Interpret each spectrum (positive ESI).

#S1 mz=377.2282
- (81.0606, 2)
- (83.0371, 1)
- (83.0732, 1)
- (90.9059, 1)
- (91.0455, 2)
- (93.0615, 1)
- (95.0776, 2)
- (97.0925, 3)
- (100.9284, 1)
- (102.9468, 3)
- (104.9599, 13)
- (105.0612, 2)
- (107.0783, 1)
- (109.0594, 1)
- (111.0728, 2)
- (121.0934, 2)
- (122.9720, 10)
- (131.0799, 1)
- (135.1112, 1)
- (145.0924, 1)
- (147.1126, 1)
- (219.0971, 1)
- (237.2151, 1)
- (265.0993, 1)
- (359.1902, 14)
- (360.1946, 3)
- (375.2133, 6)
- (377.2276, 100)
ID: Tentative composition C20H34NaO5+. A better scan would help confirm this. tR 325 s.

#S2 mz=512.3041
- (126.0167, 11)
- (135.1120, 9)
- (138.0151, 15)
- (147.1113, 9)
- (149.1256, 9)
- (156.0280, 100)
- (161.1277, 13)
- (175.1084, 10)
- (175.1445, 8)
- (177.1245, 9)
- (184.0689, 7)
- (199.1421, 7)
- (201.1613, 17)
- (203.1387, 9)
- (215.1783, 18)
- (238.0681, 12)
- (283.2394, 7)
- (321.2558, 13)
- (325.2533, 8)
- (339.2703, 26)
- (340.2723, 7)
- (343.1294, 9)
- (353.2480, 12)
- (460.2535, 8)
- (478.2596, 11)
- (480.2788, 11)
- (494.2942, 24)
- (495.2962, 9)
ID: Precursor loses H2O to 494.2942, CH4O to 480.2788. Tentative composition C27H46NO6S+. tR 294 s.

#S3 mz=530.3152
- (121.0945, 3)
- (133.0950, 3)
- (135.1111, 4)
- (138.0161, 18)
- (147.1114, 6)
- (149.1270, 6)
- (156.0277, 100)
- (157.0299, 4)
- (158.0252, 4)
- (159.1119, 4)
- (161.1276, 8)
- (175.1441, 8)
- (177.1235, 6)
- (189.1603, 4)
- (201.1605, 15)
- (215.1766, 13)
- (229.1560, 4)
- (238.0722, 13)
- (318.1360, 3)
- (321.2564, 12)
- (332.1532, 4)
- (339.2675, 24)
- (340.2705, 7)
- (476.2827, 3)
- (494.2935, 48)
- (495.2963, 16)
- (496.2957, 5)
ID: Precursor loses 2 H2O to 494.2935. Tentative composition C27H48NO7S+. A better scan would help confirm this. tR 292 s.

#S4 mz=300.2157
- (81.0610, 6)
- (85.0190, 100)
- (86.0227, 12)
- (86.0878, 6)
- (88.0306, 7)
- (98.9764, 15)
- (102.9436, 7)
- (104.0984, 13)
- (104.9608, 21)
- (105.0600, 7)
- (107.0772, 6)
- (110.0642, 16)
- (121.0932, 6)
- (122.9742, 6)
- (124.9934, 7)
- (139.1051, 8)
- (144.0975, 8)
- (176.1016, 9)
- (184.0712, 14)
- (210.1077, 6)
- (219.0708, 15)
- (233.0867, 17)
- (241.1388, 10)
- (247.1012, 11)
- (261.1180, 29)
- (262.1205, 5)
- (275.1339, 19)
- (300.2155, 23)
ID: Tentative composition C16H30NO4+. A better scan would help confirm this. Much of the strong signal is not assigned to this ion. tR 281 s.

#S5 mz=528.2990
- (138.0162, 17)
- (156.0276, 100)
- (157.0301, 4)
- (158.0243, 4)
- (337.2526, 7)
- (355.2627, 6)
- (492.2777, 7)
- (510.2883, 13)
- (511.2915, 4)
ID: Precursor loses H2O to 510.2883. Ion C27H46NO7S+, likely [M+H]+ of C27H45NO7S; structure open. tR 299 s.

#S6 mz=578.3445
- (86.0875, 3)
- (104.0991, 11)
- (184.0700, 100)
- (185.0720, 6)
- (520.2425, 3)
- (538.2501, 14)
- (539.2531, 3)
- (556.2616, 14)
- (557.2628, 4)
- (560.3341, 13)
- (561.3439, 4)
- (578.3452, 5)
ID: Precursor loses H2O to 560.3341. Tentative composition C28H53NO9P+. tR 299 s.

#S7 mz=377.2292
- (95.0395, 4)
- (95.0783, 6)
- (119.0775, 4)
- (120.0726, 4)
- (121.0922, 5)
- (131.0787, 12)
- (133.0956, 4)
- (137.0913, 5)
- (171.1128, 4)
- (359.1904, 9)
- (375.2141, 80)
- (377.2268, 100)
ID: Formula candidates: C17H33N2O7+ (41% of fragment height). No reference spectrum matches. tR 332 s.

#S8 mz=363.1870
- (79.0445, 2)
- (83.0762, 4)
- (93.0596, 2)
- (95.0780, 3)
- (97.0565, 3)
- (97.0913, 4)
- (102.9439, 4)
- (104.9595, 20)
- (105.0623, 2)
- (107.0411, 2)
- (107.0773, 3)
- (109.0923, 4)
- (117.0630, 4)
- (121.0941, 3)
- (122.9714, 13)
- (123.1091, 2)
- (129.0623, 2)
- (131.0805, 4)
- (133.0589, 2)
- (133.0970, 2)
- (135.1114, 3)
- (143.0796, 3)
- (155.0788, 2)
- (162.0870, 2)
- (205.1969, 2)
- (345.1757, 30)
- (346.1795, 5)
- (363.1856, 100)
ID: Precursor loses H2O to 345.1757. Small ions: 133.0970 C5H13N2O2+. No confident formula. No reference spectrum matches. tR 315 s.

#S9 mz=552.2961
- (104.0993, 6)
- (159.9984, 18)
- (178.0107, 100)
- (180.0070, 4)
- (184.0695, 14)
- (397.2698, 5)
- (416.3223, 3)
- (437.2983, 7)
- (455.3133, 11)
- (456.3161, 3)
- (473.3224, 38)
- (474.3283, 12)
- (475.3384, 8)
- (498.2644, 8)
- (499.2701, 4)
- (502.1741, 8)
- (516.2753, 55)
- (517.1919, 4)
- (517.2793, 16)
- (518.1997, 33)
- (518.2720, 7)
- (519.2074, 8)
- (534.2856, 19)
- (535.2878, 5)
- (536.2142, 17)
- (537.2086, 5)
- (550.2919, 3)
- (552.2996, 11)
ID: Precursor loses H2O to 534.2856, 2 H2O to 516.2753. Ion C27H47NNaO7S+, likely [M+Na]+ of C27H47NO7S; structure open. Likely class: Steroids and steroid derivatives. (p = 0.89). tR 318 s.
Ranked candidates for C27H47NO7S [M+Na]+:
  CC(CCC(=O)NC(CO)CS(=O)(=O)O)C1CCC2C3CCC4CC(O)CCC4(C)C3CC(O)C12C 30%
  CC(CCC(=O)NC(CO)CS(=O)(=O)O)C1CCC2C3C(O)CC4CC(O)CCC4(C)C3CCC12C (in silico) 11%
  something else 59%

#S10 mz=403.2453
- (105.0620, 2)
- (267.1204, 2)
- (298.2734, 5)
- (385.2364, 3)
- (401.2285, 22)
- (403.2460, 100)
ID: Ion C22H36NaO5+, likely [M+Na]+ of C22H36O5; structure open. tR 334 s.

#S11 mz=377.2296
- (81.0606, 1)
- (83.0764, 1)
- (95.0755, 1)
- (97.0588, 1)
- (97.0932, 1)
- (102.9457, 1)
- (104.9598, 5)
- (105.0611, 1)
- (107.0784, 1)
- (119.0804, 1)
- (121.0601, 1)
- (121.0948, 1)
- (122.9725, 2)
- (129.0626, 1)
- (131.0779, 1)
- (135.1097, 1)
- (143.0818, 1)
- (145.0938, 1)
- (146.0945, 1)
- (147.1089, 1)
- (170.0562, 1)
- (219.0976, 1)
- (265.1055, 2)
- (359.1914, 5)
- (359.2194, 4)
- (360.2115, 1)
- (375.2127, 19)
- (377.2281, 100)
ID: Precursor loses H2O to 359.2194. Tentative composition C20H34NaO5+. tR 326 s.

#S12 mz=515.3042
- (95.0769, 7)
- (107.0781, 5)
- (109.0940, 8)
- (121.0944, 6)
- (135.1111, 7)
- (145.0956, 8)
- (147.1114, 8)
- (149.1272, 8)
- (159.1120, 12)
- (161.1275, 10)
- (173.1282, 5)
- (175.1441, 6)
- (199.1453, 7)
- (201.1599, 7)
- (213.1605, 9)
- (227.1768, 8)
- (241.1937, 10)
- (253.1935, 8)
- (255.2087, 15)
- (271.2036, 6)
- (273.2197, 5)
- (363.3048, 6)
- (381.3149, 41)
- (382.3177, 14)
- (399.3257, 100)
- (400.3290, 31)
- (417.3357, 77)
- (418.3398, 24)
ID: Ion formula C27H47O7S+; adduct and structure open. A better scan would help confirm this. tR 341 s.

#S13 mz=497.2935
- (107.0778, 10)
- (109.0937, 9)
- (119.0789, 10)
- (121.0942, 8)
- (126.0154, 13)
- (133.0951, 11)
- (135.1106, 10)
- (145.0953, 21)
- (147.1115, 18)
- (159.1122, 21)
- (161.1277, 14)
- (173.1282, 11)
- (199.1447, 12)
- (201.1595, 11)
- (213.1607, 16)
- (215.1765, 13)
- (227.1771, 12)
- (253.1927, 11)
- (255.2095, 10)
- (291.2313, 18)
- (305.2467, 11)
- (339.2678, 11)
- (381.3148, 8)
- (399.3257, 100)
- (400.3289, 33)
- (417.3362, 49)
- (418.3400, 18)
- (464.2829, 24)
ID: Precursor loses SO3 to 417.3362. Ion formula C27H45O6S+; adduct and structure open. A better scan would help confirm this. Much of the strong signal is not assigned to this ion. tR 329 s.

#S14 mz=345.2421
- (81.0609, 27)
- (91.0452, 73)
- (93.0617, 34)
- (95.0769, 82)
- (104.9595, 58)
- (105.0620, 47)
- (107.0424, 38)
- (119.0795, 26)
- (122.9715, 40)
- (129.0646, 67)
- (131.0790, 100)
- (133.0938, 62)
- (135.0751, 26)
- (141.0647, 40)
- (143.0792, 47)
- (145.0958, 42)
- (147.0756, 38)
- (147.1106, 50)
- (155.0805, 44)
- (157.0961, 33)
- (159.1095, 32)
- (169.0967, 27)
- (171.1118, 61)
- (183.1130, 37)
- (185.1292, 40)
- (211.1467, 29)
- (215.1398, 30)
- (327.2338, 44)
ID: Ion formula C22H33O3+; adduct and structure open. A better scan would help confirm this. Much of the strong signal is not assigned to this ion. tR 335 s.

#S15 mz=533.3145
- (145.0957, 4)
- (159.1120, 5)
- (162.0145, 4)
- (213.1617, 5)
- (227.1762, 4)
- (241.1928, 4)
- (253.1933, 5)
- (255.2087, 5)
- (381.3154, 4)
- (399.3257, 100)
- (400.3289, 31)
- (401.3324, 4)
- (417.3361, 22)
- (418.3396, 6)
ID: Tentative composition C27H49O8S+. This ion alone may not settle the call. tR 330 s.

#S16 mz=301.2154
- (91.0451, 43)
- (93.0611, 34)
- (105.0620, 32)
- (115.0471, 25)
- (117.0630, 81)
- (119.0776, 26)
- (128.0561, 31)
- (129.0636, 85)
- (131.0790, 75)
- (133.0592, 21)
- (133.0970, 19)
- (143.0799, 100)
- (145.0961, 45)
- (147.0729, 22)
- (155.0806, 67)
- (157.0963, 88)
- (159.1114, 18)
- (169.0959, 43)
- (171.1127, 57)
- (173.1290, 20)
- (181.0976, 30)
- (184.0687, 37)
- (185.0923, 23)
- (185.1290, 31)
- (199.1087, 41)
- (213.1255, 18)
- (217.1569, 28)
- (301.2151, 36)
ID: Tentative composition C20H29O2+. Much of the strong signal is not assigned to this ion. tR 327 s.

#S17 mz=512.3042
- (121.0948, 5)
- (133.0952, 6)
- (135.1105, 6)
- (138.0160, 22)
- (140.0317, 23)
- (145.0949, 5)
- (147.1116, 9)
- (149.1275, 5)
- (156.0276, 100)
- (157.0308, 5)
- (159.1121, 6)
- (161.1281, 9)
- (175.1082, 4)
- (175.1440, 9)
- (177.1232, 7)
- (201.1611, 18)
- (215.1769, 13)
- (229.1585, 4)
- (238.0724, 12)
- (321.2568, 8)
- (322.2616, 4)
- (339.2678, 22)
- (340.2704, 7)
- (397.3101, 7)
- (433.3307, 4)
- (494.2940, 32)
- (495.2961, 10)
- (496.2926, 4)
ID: Precursor loses H2O to 494.2940. Tentative composition C27H46NO6S+. tR 315 s.

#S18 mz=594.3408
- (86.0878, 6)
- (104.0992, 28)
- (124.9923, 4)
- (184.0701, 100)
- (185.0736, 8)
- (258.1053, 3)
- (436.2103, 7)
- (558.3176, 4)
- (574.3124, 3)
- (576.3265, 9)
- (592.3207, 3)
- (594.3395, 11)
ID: Tentative composition C28H53NO10P+. tR 289 s.

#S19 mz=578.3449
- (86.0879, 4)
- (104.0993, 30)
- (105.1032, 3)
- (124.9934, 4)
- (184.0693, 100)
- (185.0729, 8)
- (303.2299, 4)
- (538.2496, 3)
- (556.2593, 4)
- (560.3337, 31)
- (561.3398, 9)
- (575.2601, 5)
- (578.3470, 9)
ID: Precursor loses H2O to 560.3337. Tentative composition C28H53NO9P+. tR 303 s.

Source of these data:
Source: Kyphosus vaigiensis
Instrument: maXis
Preparation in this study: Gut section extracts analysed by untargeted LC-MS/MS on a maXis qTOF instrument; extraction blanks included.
Sample: setting: farmed; treatment: mixed Sargassum and Gracilaria diet; material: gut (foregut or midgut)
Title: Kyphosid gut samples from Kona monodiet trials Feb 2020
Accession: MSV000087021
